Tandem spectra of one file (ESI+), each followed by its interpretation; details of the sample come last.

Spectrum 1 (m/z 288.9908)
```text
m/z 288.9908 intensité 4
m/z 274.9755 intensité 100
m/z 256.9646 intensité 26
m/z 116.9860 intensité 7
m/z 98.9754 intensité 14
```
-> Reads as inorganic or metal-containing ion. (p = 0.80).

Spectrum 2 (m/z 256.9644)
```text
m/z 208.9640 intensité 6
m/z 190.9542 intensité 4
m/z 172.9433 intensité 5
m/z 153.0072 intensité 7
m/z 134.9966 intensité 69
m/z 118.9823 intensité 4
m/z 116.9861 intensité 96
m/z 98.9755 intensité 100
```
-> Reads as inorganic or metal-containing ion. (p = 0.80).

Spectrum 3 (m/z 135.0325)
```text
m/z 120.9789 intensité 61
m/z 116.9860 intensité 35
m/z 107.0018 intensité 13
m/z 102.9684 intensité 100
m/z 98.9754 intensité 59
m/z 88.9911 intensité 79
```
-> Probably not a sample metabolite as such: calcium adduct ion, CaC3H11O3+. (p = 0.62).

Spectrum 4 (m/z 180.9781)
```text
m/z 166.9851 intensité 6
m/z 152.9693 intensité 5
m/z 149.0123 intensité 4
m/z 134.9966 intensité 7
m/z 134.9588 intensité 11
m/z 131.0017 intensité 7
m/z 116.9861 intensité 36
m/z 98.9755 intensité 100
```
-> Reads as inorganic or metal-containing ion. (p = 0.80).

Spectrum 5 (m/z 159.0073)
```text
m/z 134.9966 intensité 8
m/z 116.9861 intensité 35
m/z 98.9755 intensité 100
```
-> Reads as inorganic or metal-containing ion. (p = 0.80).

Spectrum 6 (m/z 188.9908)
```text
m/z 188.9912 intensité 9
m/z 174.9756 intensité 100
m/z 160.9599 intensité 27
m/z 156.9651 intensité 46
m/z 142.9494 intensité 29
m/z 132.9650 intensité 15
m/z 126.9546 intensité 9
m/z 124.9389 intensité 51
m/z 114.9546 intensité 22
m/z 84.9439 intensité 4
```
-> Reads as inorganic or metal-containing ion. (p = 0.80).

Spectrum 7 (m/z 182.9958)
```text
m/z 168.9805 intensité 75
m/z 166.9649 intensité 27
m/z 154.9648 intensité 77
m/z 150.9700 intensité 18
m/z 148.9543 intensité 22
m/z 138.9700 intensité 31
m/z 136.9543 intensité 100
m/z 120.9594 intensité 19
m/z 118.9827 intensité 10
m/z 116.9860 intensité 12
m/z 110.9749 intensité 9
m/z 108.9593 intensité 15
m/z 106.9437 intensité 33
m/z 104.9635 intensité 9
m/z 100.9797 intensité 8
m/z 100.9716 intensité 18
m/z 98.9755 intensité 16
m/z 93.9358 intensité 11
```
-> Reads as inorganic or metal-containing ion. (p = 0.80).

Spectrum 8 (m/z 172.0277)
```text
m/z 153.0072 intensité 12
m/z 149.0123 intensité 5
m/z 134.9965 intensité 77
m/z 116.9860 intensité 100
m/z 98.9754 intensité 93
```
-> Probably not a sample metabolite as such: calcium adduct ion, CaC5H10NO3+. (p = 0.74).

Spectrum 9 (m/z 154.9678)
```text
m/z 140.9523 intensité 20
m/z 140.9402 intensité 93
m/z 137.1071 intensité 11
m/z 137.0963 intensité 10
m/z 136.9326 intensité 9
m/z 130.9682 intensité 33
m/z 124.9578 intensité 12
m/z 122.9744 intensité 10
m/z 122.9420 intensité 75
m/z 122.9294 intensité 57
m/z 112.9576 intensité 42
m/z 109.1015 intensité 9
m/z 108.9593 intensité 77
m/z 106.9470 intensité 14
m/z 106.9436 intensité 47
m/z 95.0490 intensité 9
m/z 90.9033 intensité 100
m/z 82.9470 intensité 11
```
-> Reads as inorganic or metal-containing ion. (p = 0.80).

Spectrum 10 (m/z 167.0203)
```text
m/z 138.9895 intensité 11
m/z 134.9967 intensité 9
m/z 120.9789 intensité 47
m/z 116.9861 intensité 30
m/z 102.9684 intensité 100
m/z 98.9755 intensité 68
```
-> Reads as inorganic or metal-containing ion. (p = 0.80).

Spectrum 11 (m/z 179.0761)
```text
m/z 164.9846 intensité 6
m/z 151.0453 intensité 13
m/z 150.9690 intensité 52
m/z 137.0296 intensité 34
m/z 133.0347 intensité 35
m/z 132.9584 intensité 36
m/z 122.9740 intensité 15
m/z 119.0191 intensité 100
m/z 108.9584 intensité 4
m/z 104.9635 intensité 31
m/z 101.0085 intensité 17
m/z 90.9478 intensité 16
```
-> Mass differences fit C2H4 to 151.0453, C3H6 to 137.0296, C2H6O to 133.0347.

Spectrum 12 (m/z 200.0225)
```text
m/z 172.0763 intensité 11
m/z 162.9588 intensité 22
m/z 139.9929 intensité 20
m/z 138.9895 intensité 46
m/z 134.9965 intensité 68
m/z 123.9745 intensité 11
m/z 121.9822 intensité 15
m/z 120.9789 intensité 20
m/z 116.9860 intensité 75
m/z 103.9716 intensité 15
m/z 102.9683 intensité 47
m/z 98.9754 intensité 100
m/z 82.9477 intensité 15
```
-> Reads as inorganic or metal-containing ion. (p = 0.65).

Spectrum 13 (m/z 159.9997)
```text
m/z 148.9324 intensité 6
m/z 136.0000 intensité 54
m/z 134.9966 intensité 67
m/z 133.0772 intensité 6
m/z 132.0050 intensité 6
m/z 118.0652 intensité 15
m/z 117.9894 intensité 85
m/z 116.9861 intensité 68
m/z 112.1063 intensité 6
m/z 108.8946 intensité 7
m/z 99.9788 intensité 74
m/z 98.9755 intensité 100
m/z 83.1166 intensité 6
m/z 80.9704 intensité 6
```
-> Reads as inorganic or metal-containing ion. (p = 0.80).

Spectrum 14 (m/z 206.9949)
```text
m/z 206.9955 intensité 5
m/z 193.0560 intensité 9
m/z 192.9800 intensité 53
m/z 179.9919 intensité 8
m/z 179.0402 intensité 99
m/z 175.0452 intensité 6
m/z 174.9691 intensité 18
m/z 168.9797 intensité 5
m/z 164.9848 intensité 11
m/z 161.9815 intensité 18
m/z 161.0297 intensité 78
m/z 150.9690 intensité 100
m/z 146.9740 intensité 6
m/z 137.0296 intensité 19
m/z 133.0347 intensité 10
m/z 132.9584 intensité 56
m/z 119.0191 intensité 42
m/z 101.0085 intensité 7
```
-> Reads as inorganic or metal-containing ion. (p = 0.80).

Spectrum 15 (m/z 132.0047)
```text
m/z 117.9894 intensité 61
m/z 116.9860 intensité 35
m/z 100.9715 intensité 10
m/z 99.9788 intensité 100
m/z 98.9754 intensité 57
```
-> Reads as inorganic or metal-containing ion. (p = 0.65).
